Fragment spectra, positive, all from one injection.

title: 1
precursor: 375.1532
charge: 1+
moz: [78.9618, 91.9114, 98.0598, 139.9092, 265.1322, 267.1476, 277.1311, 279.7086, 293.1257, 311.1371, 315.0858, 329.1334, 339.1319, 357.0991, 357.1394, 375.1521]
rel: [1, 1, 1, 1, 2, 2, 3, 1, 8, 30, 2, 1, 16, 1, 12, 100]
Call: Ion C19H23N2O6+, likely [M+H]+ of C19H22N2O6; structure open. Observed at 4.7 min.
Fragment ions: 98.0598: C5H8NO+; 265.1322: C17H17N2O+; 267.1476: C17H19N2O+; 311.1371: C18H19N2O3+ (loss of CH2O2 + H2O); 315.0858: C17H15O6+ (loss of C2H8N2); 339.1319: C19H19N2O4+ (loss of 2 H2O); 375.1521: C19H23N2O6+ precursor

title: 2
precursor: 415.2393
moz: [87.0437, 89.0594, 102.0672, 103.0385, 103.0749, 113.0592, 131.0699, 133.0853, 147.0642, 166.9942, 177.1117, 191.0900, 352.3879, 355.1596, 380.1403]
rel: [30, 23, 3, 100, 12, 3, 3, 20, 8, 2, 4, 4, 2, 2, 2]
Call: Low-mass fragments fit 133.0853 C6H13O3+, 103.0749 C5H11O2+, 103.0385 C4H7O3+, 89.0594 C4H9O2+, 87.0437 C4H7O2+. Commonly read as 133.0853 (polyethylene glycol unit), 89.0594 (polyethylene glycol unit), though other structures fit. Observed at 5.2 min.

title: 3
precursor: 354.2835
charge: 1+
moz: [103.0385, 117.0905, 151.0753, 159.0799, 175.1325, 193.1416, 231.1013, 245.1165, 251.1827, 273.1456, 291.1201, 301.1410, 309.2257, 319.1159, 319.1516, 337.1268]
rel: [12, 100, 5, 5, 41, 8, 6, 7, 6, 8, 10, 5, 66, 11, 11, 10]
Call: Ion C17H40NO6+, likely [M+NH4]+ of C17H36O6; structure open. Observed at 5.4 min.
Structure candidates for C17H36O6 [M+NH4]+, most likely first: CCOCC(C)OCC(C)OCC(C)OCC(C)OCC(C)O: 0.10; CCOC(C)COC(C)COC(C)COC(C)COC(C)CO: 0.06; not listed: 0.84
Fragment ions: 103.0385: C4H7O3+; 117.0905: C6H13O2+; 151.0753: C9H11O2+; 175.1325: C9H19O3+; 193.1416: C9H21O4+; 309.2257: C15H33O6+ (loss of C2H7N)

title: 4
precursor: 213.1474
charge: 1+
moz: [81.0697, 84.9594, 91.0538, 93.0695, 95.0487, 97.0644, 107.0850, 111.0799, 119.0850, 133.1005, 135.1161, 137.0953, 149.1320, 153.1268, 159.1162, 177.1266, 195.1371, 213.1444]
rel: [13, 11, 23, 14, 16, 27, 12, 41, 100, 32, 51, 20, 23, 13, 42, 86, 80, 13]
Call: Ion C12H21O3+, likely [M+H]+ of C12H20O3; structure open. Observed at 7.1 min.
Fragment ions: 81.0697: C6H9+; 91.0538: C7H7+; 93.0695: C7H9+; 95.0487: C6H7O+; 97.0644: C6H9O+; 107.0850: C8H11+; 111.0799: C7H11O+; 119.0850: C9H11+ (loss of C3H10O3); 133.1005: C10H13+ (loss of C2H8O3); 135.1161: C10H15+ (loss of C2H6O3); 137.0953: C9H13O+ (loss of C3H8O2); 149.1320: C11H17+ (loss of CH2O2 + H2O); 153.1268: C10H17O+ (loss of C2H4O2); 159.1162: C12H15+ (loss of 3 H2O); 177.1266: C12H17O+ (loss of 2 H2O); 195.1371: C12H19O2+ (loss of H2O)

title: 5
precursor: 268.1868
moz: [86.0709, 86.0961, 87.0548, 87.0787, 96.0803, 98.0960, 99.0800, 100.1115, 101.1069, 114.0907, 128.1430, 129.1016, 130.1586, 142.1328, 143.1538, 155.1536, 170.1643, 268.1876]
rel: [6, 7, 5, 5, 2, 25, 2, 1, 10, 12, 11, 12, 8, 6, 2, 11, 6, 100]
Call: Low-mass fragments fit 130.1586 C8H20N+, 128.1430 C8H18N+, 114.0907 C6H12NO+, 101.1069 C5H13N2+, 100.1115 C6H14N+, 99.0800 C6H11O+, 98.0960 C6H12N+, 86.0961 C5H12N+. Commonly read as 86.0961 (leucine or isoleucine immonium), though other structures fit. Observed at 7.6 min.

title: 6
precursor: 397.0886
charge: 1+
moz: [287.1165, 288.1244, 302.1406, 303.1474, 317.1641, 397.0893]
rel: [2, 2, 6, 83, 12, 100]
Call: Ion formula probably C21H22BrN2O+. Observed at 7.9 min.
Fragment ions: 303.1474: C20H19N2O+ (loss of CH3Br); 317.1641: C21H21N2O+ (loss of HBr); 397.0893: C21H22BrN2O+ precursor

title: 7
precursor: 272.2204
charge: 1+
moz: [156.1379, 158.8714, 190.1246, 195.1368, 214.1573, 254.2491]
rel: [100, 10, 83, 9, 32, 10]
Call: Ion formula probably C15H30NO3+. Observed at 8.1 min.

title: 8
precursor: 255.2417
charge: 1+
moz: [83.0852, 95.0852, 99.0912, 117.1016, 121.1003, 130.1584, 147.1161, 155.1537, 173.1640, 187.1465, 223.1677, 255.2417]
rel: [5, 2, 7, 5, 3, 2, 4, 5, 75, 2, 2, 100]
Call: Ion C15H31N2O+, likely [M+H]+ of C15H30N2O; structure open. Class: Organonitrogen compounds. Observed at 8.2 min.
Structure candidates for C15H30N2O [M+H]+, most likely first: cyclohexyl N,N-dibutylcarbamimidate, CCCCN(CCCC)C(=N)OC1CCCCC1: 0.21; not listed: 0.79
Fragment ions: 83.0852: C6H11+; 99.0912: C5H11N2+; 117.1016: C5H13N2O+; 121.1003: C9H13+; 155.1537: C9H19N2+; 173.1640: C9H21N2O+ (loss of C6H10); 255.2417: C15H31N2O+ precursor

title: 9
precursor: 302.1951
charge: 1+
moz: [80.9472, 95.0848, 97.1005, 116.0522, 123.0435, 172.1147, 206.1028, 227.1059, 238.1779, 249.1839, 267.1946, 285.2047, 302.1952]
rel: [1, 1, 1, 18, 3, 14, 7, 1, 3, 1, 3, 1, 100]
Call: Low-mass fragments fit 97.1005 C7H13+, 95.0848 C7H11+. Tentative formulas, best first: C16H32NS2+ 0.27. Observed at 9.1 min.

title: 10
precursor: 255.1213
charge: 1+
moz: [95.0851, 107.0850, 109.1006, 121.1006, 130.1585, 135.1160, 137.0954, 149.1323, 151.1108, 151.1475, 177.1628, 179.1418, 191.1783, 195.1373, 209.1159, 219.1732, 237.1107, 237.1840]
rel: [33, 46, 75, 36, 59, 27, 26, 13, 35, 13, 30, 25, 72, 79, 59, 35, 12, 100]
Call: Ion C13H19O5+, likely [M+H]+ of C13H18O5; structure open. Observed at 9.2 min.
Fragment ions: 95.0851: C7H11+; 107.0850: C8H11+; 109.1006: C8H13+; 121.1006: C9H13+; 135.1160: C10H15+; 137.0954: C9H13O+; 149.1323: C11H17+; 151.1108: C10H15O+; 209.1159: C12H17O3+ (loss of CH2O2); 237.1107: C13H17O4+ (loss of H2O)

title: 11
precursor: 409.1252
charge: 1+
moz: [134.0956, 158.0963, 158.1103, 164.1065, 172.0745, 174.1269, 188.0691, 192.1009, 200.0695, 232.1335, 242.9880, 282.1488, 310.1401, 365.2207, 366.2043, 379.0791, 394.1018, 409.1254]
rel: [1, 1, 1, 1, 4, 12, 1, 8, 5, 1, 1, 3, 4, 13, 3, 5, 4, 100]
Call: Low-mass fragments fit 174.1269 C12H16N+, 158.0963 C11H12N+, 134.0956 C9H12N+. Observed at 9.3 min.

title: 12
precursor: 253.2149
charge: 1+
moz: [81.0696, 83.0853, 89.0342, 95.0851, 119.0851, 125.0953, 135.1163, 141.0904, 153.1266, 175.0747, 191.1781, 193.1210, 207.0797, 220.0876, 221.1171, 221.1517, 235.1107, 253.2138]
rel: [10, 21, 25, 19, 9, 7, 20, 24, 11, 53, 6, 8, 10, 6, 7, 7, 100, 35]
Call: The ion is C16H29O2+. This scan alone may not settle the call. Some main peaks are unassigned, so the spectrum may be mixed. Observed at 9.6 min.

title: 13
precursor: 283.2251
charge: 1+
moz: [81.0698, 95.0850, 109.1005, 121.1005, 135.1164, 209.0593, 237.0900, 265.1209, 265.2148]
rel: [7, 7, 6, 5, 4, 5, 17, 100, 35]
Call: The ion is C17H31O3+. Some main peaks are unassigned, so the spectrum may be mixed. Observed at 9.9 min.

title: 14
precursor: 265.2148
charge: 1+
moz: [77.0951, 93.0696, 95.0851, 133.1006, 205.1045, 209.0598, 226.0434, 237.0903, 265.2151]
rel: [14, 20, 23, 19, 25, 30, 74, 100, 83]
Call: Ion formula probably C17H29O2+. This ion alone may not settle the call. Observed at 9.9 min.

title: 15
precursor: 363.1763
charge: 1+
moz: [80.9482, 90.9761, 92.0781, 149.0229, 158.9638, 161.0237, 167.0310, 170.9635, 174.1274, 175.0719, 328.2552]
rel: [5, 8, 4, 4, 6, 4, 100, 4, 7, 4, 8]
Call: Ion C18H28NaO6+, likely [M+Na]+ of C18H28O6; structure open. Observed at 9.9 min.
Fragment ions: 167.0310: C6H8NaO4+

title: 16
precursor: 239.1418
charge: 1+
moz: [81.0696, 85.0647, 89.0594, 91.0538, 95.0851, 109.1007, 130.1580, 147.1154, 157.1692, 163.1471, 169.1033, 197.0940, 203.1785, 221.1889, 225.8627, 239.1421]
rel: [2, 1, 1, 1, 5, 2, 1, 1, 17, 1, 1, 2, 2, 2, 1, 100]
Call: Ion formula probably C17H19O+. Observed at 10.0 min.

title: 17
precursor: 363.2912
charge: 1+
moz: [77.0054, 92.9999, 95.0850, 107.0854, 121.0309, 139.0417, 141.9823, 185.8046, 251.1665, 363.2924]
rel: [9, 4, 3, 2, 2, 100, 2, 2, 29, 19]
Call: Tentative formulas, best first: C20H43O3S+ 0.40. Observed at 11.3 min.

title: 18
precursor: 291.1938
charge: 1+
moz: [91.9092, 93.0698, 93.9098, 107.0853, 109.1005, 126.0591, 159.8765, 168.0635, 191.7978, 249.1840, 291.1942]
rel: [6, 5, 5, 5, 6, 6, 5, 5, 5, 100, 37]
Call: Ion formula probably C18H27O3+. Observed at 11.3 min.
Structure candidates for C18H26O3 [M+H]+, most likely first: COc1cc(C)c(OC(C)=O)c2c1C(C)CCC2C(C)C: 0.13; CCCC1=C2CCC3C(OC(C)=O)CCC3C2CCC1=O: 0.04; [3-(10-oxodecyl)phenyl] acetate, CC(=O)Oc1cccc(CCCCCCCCCC=O)c1: 0.04; not listed: 0.79
Fragment ions: 93.0698: C7H9+; 107.0853: C8H11+; 109.1005: C8H13+; 249.1840: C16H25O2+ (loss of C2H2O); 291.1942: C18H27O3+ precursor

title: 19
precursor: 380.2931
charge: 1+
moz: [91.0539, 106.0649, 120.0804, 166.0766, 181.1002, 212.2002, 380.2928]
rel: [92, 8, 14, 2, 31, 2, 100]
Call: [M+H]+ of C26H37NO; a weak lead is N,N-dibenzyldodecanamide, CCCCCCCCCCCC(=O)N(Cc1ccccc1)Cc1ccccc1 or something close to it. Observed at 11.6 min.
Structure candidates for C26H37NO [M+H]+, most likely first: N,N-dibenzyldodecanamide, CCCCCCCCCCCC(=O)N(Cc1ccccc1)Cc1ccccc1: 0.62; not listed: 0.38
Fragment ions: 91.0539: C7H7+; 106.0649: C7H8N+; 120.0804: C8H10N+; 181.1002: C14H13+; 380.2928: C26H38NO+ precursor

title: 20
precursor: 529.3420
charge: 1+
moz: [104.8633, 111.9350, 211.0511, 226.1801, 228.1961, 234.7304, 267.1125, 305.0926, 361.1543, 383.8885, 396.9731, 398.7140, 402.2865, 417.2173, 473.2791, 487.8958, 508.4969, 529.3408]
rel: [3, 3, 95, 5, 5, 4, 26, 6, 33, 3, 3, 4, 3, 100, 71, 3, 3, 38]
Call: Neutral losses: C4H8 to 473.2791. Tentative formulas, best first: C32H50O4P+ 0.26. Observed at 11.6 min.

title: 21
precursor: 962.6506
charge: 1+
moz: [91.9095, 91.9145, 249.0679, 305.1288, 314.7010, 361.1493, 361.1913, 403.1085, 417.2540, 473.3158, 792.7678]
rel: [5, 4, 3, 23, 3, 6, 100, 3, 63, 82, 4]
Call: Ion C58H94NO6P2+, likely [2M+NH4]+ of C29H45O3P; structure open. Class: Benzene and substituted derivatives. This ion alone may not settle the call. Observed at 11.9 min.
Fragment ions: 305.1288: C17H22O3P+; 361.1913: C21H30O3P+; 417.2540: C25H38O3P+; 473.3158: C29H46O3P+

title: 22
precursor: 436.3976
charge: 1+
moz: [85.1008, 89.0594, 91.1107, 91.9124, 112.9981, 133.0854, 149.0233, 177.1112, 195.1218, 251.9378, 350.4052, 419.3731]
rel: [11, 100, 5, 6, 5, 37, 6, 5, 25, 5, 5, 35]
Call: [M+NH4]+ of C24H50O5; probably 2-[2-[2-(2-hexadecoxyethoxy)ethoxy]ethoxy]ethanol, CCCCCCCCCCCCCCCCOCCOCCOCCOCCO or a near isomer. Class: Organooxygen compounds. Observed at 11.9 min.
Structure candidates for C24H50O5 [M+NH4]+, most likely first: 2-[2-[2-(2-hexadecoxyethoxy)ethoxy]ethoxy]ethanol, CCCCCCCCCCCCCCCCOCCOCCOCCOCCO: 0.71; not listed: 0.29
Fragment ions: 85.1008: C6H13+; 195.1218: C8H19O5+

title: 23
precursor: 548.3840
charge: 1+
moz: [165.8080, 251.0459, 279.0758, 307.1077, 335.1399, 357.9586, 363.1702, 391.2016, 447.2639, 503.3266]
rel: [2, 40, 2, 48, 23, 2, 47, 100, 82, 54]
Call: Neutral losses: C2H7N to 503.3266. Tentative formulas, best first: C32H55NO4P+ 0.40. Observed at 12.1 min.

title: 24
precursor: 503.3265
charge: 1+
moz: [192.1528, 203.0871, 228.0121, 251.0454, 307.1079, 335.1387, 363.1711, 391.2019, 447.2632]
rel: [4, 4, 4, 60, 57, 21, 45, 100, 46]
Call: Tentatively bis(2,4-ditert-butylphenyl) ethyl phosphate, CCOP(=O)(Oc1ccc(C(C)(C)C)cc1C(C)(C)C)Oc1ccc(C(C)(C)C)cc1C(C)(C)C (C30H47O4P, [M+H]+). Class: Organic phosphoric acids and derivatives. Observed at 12.2 min.
Structure candidates for C30H47O4P [M+H]+, most likely first: bis(2,4-ditert-butylphenyl) ethyl phosphate, CCOP(=O)(Oc1ccc(C(C)(C)C)cc1C(C)(C)C)Oc1ccc(C(C)(C)C)cc1C(C)(C)C: 0.65; not listed: 0.35
Fragment ions: 251.0454: C12H12O4P+; 307.1079: C16H20O4P+; 335.1387: C18H24O4P+; 363.1711: C20H28O4P+; 391.2019: C22H32O4P+; 447.2632: C26H40O4P+ (loss of C4H8)

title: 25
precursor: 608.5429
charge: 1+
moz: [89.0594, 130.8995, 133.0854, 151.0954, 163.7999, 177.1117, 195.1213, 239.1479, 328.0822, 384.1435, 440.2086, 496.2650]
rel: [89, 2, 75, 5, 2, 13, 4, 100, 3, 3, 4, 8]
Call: Ion formula probably C34H74NO7+. Observed at 13.0 min.
Structure candidates for C34H70O7 [M+NH4]+, most likely first: CCCCCCCCCCCCCCCCCCCCCCOCCOCCOCCOCCOCCOCCO (in silico): 0.08; CCCCCCCCCCCCCCCCCCCCCCC(O)COCCOCCOCCOCCOCCO (in silico): 0.03; not listed: 0.89
Fragment ions: 151.0954: C6H15O4+; 239.1479: C10H23O6+

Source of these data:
Source given for the study: environmental samples
MS platform: Q Exactive
Study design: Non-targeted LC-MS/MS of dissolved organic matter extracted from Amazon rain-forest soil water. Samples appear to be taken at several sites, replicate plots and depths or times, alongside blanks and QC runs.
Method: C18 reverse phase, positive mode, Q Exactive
Material: soil dissolved organic matter
Setting: Amazon rain-forest soil
Extract: solid phase extraction (PPL), methanol
Dataset: Soil DOM
Keywords: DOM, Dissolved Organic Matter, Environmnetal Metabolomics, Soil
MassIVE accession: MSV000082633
